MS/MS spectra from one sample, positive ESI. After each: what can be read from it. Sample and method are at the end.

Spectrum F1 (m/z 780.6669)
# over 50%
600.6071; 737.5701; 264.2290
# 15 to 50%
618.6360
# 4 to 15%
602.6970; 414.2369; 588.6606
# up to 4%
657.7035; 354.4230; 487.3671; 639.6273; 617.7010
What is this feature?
Ion formula C47H90NO7+; adduct and structure open. This scan alone may not settle the call. Retention time: 3727 s.

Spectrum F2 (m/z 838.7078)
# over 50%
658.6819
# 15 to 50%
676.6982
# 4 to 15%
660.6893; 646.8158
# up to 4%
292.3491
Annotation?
C50H96NO8+; most likely C50H95NO8 as [M+H]+. No structure assigned. Likely class: Sphingolipids. This scan alone may not settle the call. Retention time: 3866 s.
Assigned peaks: 676.6982: C45H90NO2+ | 658.6819: C45H88NO+

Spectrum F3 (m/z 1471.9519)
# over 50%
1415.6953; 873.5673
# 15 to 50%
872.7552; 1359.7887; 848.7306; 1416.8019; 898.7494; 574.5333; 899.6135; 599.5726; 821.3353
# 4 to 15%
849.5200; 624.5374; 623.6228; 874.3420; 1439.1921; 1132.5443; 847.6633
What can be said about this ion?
Tentative composition C81H142NaO17P2+. This scan alone may not settle the call. Some main peaks are unassigned, so the spectrum may be mixed. Retention time: 3851 s.

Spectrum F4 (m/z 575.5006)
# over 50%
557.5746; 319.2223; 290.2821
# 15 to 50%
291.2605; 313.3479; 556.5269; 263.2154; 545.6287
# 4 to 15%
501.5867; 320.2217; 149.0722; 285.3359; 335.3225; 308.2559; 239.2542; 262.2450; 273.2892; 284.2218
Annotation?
Ion formula C37H67O4+; adduct and structure open. This scan alone may not settle the call. Some main peaks are unassigned, so the spectrum may be mixed. Retention time: 3526 s.

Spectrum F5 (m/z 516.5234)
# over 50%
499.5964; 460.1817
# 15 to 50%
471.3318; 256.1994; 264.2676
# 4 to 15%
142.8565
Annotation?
Tentative composition C32H68NO3+. The selected precursor is its M+2 isotope peak. Retention time: 3829 s.

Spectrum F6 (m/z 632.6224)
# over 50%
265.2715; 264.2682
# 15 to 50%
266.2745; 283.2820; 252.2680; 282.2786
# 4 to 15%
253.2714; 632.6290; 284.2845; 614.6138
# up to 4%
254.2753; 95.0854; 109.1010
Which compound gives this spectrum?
Tentative composition C42H80NO2+. The selected precursor is its M+2 isotope peak. Retention time: 3823 s.

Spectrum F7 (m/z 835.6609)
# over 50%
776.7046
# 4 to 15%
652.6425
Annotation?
Tentative composition C47H93N2NaO6P+. This ion alone may not settle the call. Retention time: 3591 s.

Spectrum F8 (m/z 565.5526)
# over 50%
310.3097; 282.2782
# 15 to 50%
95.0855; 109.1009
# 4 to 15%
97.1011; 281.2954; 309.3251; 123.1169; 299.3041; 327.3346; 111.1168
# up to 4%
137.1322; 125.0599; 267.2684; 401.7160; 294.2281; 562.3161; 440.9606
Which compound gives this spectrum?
Fragments with one fitting formula: 123.1169 C9H15+, 109.1009 C8H13+, 97.1011 C7H13+, 95.0855 C7H11+. Retention time: 3673 s.

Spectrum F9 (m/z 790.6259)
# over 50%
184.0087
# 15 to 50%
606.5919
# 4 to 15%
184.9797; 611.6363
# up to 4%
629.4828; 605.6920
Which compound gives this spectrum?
Tentative composition C44H89NO8P+. Retention time: 3566 s.

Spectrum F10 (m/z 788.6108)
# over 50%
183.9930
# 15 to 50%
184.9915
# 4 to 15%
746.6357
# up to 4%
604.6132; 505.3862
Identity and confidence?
Tentative composition C44H87NO8P+. This scan alone may not settle the call. Retention time: 3532 s.

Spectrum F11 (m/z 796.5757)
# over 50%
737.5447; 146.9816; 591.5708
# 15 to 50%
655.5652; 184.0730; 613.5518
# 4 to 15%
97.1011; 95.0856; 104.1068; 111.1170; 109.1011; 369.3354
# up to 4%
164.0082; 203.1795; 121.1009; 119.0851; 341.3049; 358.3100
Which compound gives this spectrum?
Fragments with one fitting formula: 111.1170 C8H15+, 104.1068 C5H14NO+, 97.1011 C7H13+, 95.0856 C7H11+. Retention time: 3541 s.

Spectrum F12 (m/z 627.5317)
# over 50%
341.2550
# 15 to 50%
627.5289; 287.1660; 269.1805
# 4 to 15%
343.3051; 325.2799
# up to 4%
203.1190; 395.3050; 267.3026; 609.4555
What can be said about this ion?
Ion formula C41H71O4+; adduct and structure open. This scan alone may not settle the call. Some main peaks are unassigned, so the spectrum may be mixed. Retention time: 3682 s.

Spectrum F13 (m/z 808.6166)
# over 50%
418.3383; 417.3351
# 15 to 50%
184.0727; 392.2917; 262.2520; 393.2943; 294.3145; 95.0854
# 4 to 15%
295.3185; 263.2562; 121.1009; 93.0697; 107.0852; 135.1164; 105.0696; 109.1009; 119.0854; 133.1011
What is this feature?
Ion formula C47H87NO7P+; adduct and structure open. Retention time: 3689 s.
Assigned peaks: 417.3351: C27H45O3+ | 392.2917: C20H43NO4P+ | 294.3145: C20H40N+ | 262.2520: C18H32N+ | 184.0727: C5H15NO4P+ | 135.1164: C10H15+ | 133.1011: C10H13+ | 121.1009: C9H13+ | 119.0854: C9H11+ | 109.1009: C8H13+ | 107.0852: C8H11+ | 105.0696: C8H9+ | 95.0854: C7H11+ | 93.0697: C7H9+

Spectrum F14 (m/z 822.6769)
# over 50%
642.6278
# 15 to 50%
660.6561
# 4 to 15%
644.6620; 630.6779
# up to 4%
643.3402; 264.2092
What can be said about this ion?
Ion formula C49H92NO8+; adduct and structure open. This scan alone may not settle the call. Retention time: 3683 s.
Assigned peaks: 660.6561: C48H84+• | 642.6278: C44H82O2+•

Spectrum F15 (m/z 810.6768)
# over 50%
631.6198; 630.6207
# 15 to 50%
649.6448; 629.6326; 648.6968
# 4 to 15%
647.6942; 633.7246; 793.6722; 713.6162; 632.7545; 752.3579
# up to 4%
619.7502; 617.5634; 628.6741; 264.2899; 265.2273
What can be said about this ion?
C48H92NO8+; most likely C48H91NO8 as [M+H]+. No structure assigned. Retention time: 3642 s.

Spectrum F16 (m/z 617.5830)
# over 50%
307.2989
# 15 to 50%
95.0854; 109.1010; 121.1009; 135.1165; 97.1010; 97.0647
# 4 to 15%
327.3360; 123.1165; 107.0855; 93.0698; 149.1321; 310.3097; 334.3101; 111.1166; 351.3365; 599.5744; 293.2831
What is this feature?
Tentative formulas, best first: C41H77O3+ (80% of fragment height). Top candidate: [M+H]+ of C41H76O3. Assuming C41H77O3+: assigned ions: 599.5744 C41H75O2+, 307.2989 C21H39O+, 293.2831 C20H37O+, 149.1321 C11H17+, 135.1165 C10H15+, 123.1165 C9H15+, 121.1009 C9H13+, 111.1166 C8H15+, 109.1010 C8H13+, 107.0855 C8H11+, 97.1010 C7H13+, 97.0647 C6H9O+, 95.0854 C7H11+, 93.0698 C7H9+. Retention time: 3737 s.

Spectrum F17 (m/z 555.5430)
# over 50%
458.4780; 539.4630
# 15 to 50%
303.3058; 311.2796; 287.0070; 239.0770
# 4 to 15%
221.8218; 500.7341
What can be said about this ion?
Tentative composition C34H71N2O3+. This ion alone may not settle the call. Retention time: 3826 s.

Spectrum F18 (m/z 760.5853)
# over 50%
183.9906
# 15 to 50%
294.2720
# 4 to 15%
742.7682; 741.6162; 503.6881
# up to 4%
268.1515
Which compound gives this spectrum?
Tentative composition C42H83NO8P+. This scan alone may not settle the call. Retention time: 3618 s.

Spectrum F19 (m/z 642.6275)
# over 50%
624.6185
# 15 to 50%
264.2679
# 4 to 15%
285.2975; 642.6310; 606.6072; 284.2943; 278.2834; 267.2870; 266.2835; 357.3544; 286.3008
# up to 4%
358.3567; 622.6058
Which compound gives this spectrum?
Ion formula C40H82NO4+; adduct and structure open. The selected precursor is its M+2 isotope peak. Retention time: 3677 s.

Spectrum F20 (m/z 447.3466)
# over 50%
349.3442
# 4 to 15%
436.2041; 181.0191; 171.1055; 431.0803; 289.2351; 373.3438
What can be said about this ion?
Tentative formulas, best first: C28H47O4+ (33% of fragment height). Retention time: 3615 s.

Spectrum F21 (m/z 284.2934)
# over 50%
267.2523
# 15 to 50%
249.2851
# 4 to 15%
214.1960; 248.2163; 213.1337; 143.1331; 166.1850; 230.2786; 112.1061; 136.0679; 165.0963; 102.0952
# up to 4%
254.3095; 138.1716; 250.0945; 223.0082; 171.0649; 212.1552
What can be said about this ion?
Tentative composition C18H38NO+. Retention time: 3771 s.

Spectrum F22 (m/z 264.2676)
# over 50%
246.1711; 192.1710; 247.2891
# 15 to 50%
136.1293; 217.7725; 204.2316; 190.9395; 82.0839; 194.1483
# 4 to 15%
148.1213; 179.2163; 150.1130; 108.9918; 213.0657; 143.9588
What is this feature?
Tentative composition C18H34N+. This ion alone may not settle the call. Retention time: 3695 s.

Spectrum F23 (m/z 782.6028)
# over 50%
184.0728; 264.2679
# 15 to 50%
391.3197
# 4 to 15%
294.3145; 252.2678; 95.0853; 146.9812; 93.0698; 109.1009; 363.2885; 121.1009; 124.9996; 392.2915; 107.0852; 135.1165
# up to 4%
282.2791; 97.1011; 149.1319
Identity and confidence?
Tentative composition C45H85NO7P+. Retention time: 3680 s.
Assigned peaks: 392.2915: C20H43NO4P+ | 391.3197: C25H43O3+ | 363.2885: C23H39O3+ | 294.3145: C20H40N+ | 264.2679: C18H34N+ | 252.2678: C17H34N+ | 184.0728: C5H15NO4P+ | 135.1165: C10H15+ | 124.9996: C2H6O4P+ | 121.1009: C9H13+ | 109.1009: C8H13+ | 107.0852: C8H11+ | 95.0853: C7H11+ | 93.0698: C7H9+

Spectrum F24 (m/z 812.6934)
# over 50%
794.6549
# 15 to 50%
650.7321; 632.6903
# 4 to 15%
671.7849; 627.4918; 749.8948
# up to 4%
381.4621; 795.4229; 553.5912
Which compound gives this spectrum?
Tentative composition C48H94NO8+. This scan alone may not settle the call. Some main peaks are unassigned, so the spectrum may be mixed. Retention time: 3810 s.

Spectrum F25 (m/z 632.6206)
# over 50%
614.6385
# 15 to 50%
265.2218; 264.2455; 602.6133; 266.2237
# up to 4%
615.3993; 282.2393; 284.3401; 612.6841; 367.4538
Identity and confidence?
Tentative composition C42H80NO2+. The selected precursor is its M+2 isotope peak. Retention time: 3653 s.

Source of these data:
Sample origin: Mus musculus
Instrument: LTQ Orbitrap Velos
Preparation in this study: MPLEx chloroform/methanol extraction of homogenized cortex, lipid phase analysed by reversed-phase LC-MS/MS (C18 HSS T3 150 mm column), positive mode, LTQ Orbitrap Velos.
Extract: MPLEx chloroform/methanol, lipid phase
Strain: C57BL/6J
Time: 6 days
Material: brain cortex
Method: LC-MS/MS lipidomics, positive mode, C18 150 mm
Treatment: wild-type West Nile virus
Project: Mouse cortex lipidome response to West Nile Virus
